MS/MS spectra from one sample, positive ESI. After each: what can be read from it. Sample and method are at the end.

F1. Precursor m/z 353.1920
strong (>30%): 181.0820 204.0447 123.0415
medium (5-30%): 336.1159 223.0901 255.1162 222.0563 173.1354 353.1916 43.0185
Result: Small ions: 43.0185 C2H3O+. No formula scored well. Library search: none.

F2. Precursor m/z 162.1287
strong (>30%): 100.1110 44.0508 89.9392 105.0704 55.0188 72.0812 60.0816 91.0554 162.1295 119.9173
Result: Small ions: 105.0704 C8H9+, 100.1110 C6H14N+. No formula scored well. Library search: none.

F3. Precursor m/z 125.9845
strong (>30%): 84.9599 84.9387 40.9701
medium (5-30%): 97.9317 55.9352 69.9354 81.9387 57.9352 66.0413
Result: Likely inorganic or metal-containing ion.

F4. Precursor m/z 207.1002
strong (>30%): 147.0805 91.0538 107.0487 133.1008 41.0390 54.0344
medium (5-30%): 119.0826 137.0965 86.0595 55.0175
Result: Tentative composition C12H15O3+.
Fragment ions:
41.0390 C3H5+ (loss of C9H10O3)
55.0175 C3H3O+ (loss of C9H12O2)
91.0538 C7H7+ (loss of C5H8O3)
107.0487 C7H7O+ (loss of C5H8O2)
133.1008 C10H13+ (loss of C2H2O3)
137.0965 C9H13O+ (loss of C3H2O2)
147.0805 C10H11O+ (loss of C2H4O2)

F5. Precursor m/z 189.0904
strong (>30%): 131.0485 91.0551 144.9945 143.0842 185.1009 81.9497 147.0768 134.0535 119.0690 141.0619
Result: The ion is C12H13O2+. Some main peaks are unassigned, so the spectrum may be mixed.

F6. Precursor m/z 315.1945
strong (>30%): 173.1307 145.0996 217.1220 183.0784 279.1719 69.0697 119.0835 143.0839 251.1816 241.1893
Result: C20H27O3+; most likely C20H26O3 as [M+H]+. No structure assigned.

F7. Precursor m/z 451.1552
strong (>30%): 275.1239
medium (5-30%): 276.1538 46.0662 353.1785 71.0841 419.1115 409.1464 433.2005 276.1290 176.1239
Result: Neutral losses: H3PO4 to 353.1785, C6H8O6 to 275.1239. Small ions: 71.0841 C5H11+, 46.0662 C2H8N+. No formula scored well. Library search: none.

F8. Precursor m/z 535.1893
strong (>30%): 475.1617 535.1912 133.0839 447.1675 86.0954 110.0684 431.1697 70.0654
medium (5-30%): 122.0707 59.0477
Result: Small ions: 86.0954 C5H12N+, 70.0654 C4H8N+. Often a marker: 86.0954 (leucine or isoleucine immonium), 70.0654 (proline immonium); isomers are possible. No formula scored well. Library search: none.

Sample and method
Organism or sample type: Homo sapiens
Mass spectrometer: 6545 Q-TOF LC/MS
Title: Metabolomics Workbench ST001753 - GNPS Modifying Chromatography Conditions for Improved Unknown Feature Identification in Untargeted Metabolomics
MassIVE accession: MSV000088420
